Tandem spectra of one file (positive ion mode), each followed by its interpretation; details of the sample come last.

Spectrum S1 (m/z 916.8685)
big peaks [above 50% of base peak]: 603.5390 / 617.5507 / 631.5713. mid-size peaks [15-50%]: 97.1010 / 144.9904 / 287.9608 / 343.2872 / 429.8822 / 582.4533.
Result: Tentative composition C59H114NO5+. The spectrum may be mixed. RT 21.8 min. CE 30.

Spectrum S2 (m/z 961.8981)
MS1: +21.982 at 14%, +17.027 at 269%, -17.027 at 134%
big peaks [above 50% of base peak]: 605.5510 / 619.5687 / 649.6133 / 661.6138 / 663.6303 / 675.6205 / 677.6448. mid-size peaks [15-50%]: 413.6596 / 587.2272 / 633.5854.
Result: Ion formula C61H118NO6+; adduct and structure open. The selected precursor is its M+1 isotope peak. RT 21.9 min. CE 30.

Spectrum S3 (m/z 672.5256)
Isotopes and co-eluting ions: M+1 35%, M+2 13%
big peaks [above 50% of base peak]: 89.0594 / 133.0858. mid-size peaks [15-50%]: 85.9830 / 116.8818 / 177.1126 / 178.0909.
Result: C34H74NO11+; most likely C34H70O11 as [M+NH4]+. No structure assigned. Likely class: Organooxygen compounds. (p = 0.88). RT 21.9 min. CE 30.
Peaks: 89.0594 C4H9O2+ | 133.0858 C6H13O3+ | 177.1126 C8H17O4+
Ranked candidates for C34H70O11 [M+NH4]+: 0.28 CCCCCCCCCCCCCCOCCOCCOCCOCCOCCOCCOCCOCCOCCOCCO | 0.05 CCCCCCCCCCCCC(C)OCCOCCOCCOCCOCCOCCOCCOCCOCCOCCO (in silico) | 0.67 other

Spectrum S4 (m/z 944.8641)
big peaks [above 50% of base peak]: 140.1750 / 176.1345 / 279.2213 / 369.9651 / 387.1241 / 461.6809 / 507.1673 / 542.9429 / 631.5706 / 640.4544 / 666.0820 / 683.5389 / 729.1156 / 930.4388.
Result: Tentative composition C60H114NO6+. Some main peaks are unassigned, so the spectrum may be mixed. The spectrum may be mixed. RT 21.9 min. CE 30.

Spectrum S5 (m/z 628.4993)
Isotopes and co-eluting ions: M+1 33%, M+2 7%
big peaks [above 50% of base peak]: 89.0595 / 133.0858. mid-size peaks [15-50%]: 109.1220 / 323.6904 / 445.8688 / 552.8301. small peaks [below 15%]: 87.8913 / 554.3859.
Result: C32H70NO10+; most likely C32H66O10 as [M+NH4]+. No structure assigned. (p = 0.72). RT 21.9 min. CE 30.
Peaks: 89.0595 C4H9O2+ | 133.0858 C6H13O3+
Ranked candidates for C32H66O10 [M+NH4]+: 0.24 CCCCCCCCCCCCCCOCCOCCOCCOCCOCCOCCOCCOCCOCCO | 0.05 CCCCCCCCOCCOCCOCCOCCOCCOCCOCCOCCOCCOCCCCCC | 0.04 CCCCCCCOCCOCCOCCOCCOCCOCCOCCOCCOCCOCCCCCCC | 0.67 other

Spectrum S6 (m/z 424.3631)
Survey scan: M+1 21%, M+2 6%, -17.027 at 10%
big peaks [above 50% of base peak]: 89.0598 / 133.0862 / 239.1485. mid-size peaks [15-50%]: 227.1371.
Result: Tentatively Laureth-5, CCCCCCCCCCCCOCCOCCOCCOCCOCCO or a related isomer (C22H46O6, [M+NH4]+). Likely class: Organooxygen compounds. (p = 0.65). RT 21.9 min. CE 30.
Peaks: 239.1485 C10H23O6+
Ranked candidates for C22H46O6 [M+NH4]+: 0.65 Laureth-5, CCCCCCCCCCCCOCCOCCOCCOCCOCCO | 0.35 other

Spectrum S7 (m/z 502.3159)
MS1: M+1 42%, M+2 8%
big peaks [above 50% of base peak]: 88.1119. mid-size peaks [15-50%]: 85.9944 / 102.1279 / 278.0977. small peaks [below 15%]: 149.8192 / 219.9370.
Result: By mass alone: 102.1279 C6H16N+, 88.1119 C5H14N+. Tentative formulas, best first: C29H44NO6+ (score 0.54, explains 48%). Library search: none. RT 21.8 min. CE 30.

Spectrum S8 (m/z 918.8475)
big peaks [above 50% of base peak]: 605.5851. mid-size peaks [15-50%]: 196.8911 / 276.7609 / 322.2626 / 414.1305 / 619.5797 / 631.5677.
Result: C58H112NO6+; most likely C58H108O6 as [M+NH4]+. No structure assigned. The spectrum may be mixed. RT 21.9 min. CE 30.

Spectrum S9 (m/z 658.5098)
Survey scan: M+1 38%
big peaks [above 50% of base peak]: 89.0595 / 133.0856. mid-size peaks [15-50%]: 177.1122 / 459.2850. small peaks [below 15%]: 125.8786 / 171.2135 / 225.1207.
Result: C33H72NO11+; most likely C33H68O11 as [M+NH4]+. No structure assigned. Likely class: Organooxygen compounds. (p = 0.77). RT 21.9 min. CE 30.
Peaks: 89.0595 C4H9O2+ | 133.0856 C6H13O3+ | 177.1122 C8H17O4+
Ranked candidates for C33H68O11 [M+NH4]+: 0.23 C13-Alcohol-10-ethoxylate, CCCCCCCCCCCCCOCCOCCOCCOCCOCCOCCOCCOCCOCCOCCO | 0.20 CCCCCCCCCCCC(C)OCCOCCOCCOCCOCCOCCOCCOCCOCCOCCO | 0.05 CC(C)CCCCCCCCCCOCCOCCOCCOCCOCCOCCOCCOCCOCCOCCO | 0.52 other

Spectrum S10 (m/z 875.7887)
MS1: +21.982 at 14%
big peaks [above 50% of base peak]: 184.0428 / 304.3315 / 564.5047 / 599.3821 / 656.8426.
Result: Tentative composition C55H104NO6+. The selected precursor is its M+1 isotope peak. RT 21.9 min. CE 30.

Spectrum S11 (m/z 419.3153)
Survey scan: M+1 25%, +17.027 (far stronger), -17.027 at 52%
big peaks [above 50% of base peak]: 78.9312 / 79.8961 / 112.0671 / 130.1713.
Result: Tentative composition C26H43O4+. This scan alone may not settle the call. Some main peaks are unassigned, so the spectrum may be mixed. RT 21.9 min. CE 30.

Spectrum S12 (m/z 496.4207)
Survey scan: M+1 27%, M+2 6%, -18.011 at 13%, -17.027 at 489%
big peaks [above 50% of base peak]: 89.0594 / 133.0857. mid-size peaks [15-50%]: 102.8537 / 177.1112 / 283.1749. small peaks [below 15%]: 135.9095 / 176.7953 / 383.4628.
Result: C26H58NO7+; most likely C26H54O7 as [M+NH4]+. No structure assigned. (p = 0.89). RT 21.9 min. CE 30.
Peaks: 283.1749 C12H27O7+
Ranked candidates for C26H54O7 [M+NH4]+: 0.30 3,6,9,12,15,18-Hexaoxadotriacontan-1-ol, CCCCCCCCCCCCCCOCCOCCOCCOCCOCCOCCO | 0.07 CCCCCCCCCCCCC(C)OCCOCCOCCOCCOCCOCCO (in silico) | 0.63 other

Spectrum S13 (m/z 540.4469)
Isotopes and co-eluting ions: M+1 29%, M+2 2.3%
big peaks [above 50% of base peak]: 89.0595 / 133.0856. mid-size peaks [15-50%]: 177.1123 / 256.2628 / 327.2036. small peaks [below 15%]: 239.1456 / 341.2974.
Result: Tentatively CCCCCCCCCCCCCCOCCOCCOCCOCCOCCOCCOCCO or a related isomer (C28H58O8, [M+NH4]+). (p = 0.59). RT 21.9 min. CE 30.
Peaks: 256.2628 C16H34NO+
Ranked candidates for C28H58O8 [M+NH4]+: 0.59 CCCCCCCCCCCCCCOCCOCCOCCOCCOCCOCCOCCO | 0.41 other

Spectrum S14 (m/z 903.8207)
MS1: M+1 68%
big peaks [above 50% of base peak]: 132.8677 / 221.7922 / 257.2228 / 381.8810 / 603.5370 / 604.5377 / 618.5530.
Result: Ion formula C57H108NO6+; adduct and structure open. The selected precursor is its M+1 isotope peak. RT 21.9 min. CE 30.

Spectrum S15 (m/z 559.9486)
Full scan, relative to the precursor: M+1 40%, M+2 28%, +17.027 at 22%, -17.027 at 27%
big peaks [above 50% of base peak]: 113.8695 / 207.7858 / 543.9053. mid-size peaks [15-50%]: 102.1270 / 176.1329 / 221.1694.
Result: Reads as inorganic or metal-containing ion. This scan alone may not settle the call. (p = 0.78). RT 21.9 min. CE 30.

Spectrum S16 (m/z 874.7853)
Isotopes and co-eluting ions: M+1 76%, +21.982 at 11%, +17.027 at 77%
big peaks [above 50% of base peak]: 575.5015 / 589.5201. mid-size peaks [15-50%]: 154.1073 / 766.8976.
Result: Ion formula C55H104NO6+; adduct and structure open. RT 21.8 min. CE 30.

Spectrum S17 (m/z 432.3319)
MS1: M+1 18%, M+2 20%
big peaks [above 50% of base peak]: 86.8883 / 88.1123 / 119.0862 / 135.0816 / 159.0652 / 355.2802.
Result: Ion formula C23H46NO6+; adduct and structure open. This scan alone may not settle the call. (p = 0.96). RT 21.9 min. CE 30.
Peaks: 119.0862 C9H11+ | 159.0652 C7H11O4+

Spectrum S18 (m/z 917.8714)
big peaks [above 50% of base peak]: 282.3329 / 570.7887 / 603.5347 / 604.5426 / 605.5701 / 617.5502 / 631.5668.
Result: Tentative composition C59H114NO5+. The selected precursor is its M+1 isotope peak. The spectrum may be mixed. RT 21.8 min. CE 30.

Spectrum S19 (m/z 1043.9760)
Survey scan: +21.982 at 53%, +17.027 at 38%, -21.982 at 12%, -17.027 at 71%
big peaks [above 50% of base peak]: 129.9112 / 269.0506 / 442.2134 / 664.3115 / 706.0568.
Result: Tentative composition C67H128NO6+. The selected precursor is its M+1 isotope peak. RT 21.8 min. CE 30.

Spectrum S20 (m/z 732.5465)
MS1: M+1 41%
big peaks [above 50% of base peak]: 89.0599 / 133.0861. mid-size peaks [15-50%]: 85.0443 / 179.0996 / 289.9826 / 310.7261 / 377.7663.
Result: C36H78NO13+; most likely C36H74O13 as [M+NH4]+. No structure assigned. (p = 0.73). RT 21.9 min. CE 30.
Peaks: 89.0599 C4H9O2+ | 133.0861 C6H13O3+
Ranked candidates for C36H74O13 [M+NH4]+: 0.22 CCCCCCCCCCCCOCCOCCOCCOCCOCCOCCOCCOCCOCCOCCOCCOCCO | 0.03 CCCCCCOCCOCCOCCOCCOCCOCCOCCOCCOCCOCCOCCOCCOCCCCCC | 0.03 CCCCCCCOCCOCCOCCOCCOCCOCCOCCOCCOCCOCCOCCOCCOCCCCC | 0.72 other

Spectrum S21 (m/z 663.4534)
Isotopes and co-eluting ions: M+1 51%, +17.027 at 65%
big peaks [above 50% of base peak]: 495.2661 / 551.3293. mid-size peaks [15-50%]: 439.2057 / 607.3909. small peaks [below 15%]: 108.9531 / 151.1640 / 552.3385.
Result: [M+H]+ of C42H63O4P, probably Tris(2,4-di-tert-butylphenyl)phosphate, CC(C)(C)c1ccc(OP(=O)(Oc2ccc(C(C)(C)C)cc2C(C)(C)C)Oc2ccc(C(C)(C)C)cc2C(C)(C)C)c(C(C)(C)C)c1. (p = 0.80). RT 21.9 min. CE 30.
Peaks: 495.2661 C30H40O4P+ | 607.3909 C38H56O4P+ (loss of C4H8)
Ranked candidates for C42H63O4P [M+H]+: 0.80 Tris(2,4-di-tert-butylphenyl)phosphate, CC(C)(C)c1ccc(OP(=O)(Oc2ccc(C(C)(C)C)cc2C(C)(C)C)Oc2ccc(C(C)(C)C)cc2C(C)(C)C)c(C(C)(C)C)c1 | 0.04 tris(3,5-ditert-butylphenyl) phosphate, CC(C)(C)c1cc(OP(=O)(Oc2cc(C(C)(C)C)cc(C(C)(C)C)c2)Oc2cc(C(C)(C)C)cc(C(C)(C)C)c2)cc(C(C)(C)C)c1 | 0.16 other

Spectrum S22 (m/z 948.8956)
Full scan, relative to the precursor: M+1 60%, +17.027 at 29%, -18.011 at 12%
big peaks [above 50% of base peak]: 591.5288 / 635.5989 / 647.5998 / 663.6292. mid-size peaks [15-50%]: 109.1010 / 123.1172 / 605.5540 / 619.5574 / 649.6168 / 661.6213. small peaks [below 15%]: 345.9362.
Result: Ion formula C60H118NO6+; adduct and structure open. This scan alone may not settle the call. RT 21.9 min. CE 30.

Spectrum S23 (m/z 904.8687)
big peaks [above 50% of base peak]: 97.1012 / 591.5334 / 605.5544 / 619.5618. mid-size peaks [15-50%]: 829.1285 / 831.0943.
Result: Tentative composition C58H114NO5+. The spectrum may be mixed. RT 21.9 min. CE 30.

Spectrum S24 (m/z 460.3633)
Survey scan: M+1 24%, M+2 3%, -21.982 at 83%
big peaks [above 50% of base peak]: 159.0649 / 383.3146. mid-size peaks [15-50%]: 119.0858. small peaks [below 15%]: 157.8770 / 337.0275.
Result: Tentative composition C25H50NO6+. RT 21.9 min. CE 30.
Peaks: 119.0858 C9H11+ | 159.0649 C7H11O4+ | 383.3146 C23H43O4+ (loss of C2H7NO2)

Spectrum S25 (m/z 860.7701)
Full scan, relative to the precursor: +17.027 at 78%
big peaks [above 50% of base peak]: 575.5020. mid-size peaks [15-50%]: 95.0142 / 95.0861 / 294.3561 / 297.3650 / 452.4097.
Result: Tentative composition C54H102NO6+. Likely class: Glycerolipids. (p = 0.88). RT 21.8 min. CE 30.
Peaks: 95.0861 C7H11+ | 452.4097 C28H54NO3+ | 575.5020 C37H67O4+

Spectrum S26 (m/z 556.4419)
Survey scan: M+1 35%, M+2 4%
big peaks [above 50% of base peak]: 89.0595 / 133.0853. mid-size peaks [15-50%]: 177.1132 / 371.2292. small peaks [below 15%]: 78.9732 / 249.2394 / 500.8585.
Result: Likely Octaethylene glycol monododecyl ether, CCCCCCCCCCCCOCCOCCOCCOCCOCCOCCOCCOCCO or a close isomer (C28H58O9, [M+NH4]+). Likely class: Organooxygen compounds. (p = 0.74). RT 21.9 min. CE 30.
Peaks: 89.0595 C4H9O2+ | 133.0853 C6H13O3+
Ranked candidates for C28H58O9 [M+NH4]+: 0.74 Octaethylene glycol monododecyl ether, CCCCCCCCCCCCOCCOCCOCCOCCOCCOCCOCCOCCO | 0.26 other

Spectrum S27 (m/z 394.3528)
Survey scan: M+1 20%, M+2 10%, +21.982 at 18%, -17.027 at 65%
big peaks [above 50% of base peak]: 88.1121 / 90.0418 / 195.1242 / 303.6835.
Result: Tentative composition C21H48NO5+. This scan alone may not settle the call. RT 21.9 min. CE 30.

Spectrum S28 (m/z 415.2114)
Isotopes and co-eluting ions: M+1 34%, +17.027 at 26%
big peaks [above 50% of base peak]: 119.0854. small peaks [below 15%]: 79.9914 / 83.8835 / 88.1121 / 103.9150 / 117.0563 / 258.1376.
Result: Tentative composition C24H31O6+. (p = 0.63). RT 21.8 min. CE 30.
Peaks: 119.0854 C9H11+
Ranked candidates for C24H32O7 [M+H-H2O]+: 0.29 Schizandrin, COc1cc2c(c(OC)c1OC)-c1c(cc(OC)c(OC)c1OC)CC(C)(O)C(C)C2 | 0.71 other

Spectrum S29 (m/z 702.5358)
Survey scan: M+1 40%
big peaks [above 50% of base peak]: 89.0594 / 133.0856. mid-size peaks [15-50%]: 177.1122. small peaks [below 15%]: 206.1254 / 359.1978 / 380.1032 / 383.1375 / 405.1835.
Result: C35H76NO12+; most likely C35H72O12 as [M+NH4]+. No structure assigned. Likely class: Organooxygen compounds. (p = 0.82). RT 21.9 min. CE 30.
Peaks: 89.0594 C4H9O2+ | 133.0856 C6H13O3+ | 177.1122 C8H17O4+
Ranked candidates for C35H72O12 [M+NH4]+: 0.46 CCCCCCCCCCCCCOCCOCCOCCOCCOCCOCCOCCOCCOCCOCCOCCO | 0.04 CC(C)CCCCCCCCCCOCCOCCOCCOCCOCCOCCOCCOCCOCCOCCOCCO | 0.50 other

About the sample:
Source: Caenorhabditis elegans
Instrument: Thermo Orbitrap ID-X Tribrid
Run details: method: positive mode lipidomics, C18; time: day 1 adult; medium: NGM plates with OP50, 51 mM NaCl; genotype: osm-8(dr170) mutant; material: whole worms (day 1 adults); sample source: C.Elegans tissue
Dataset: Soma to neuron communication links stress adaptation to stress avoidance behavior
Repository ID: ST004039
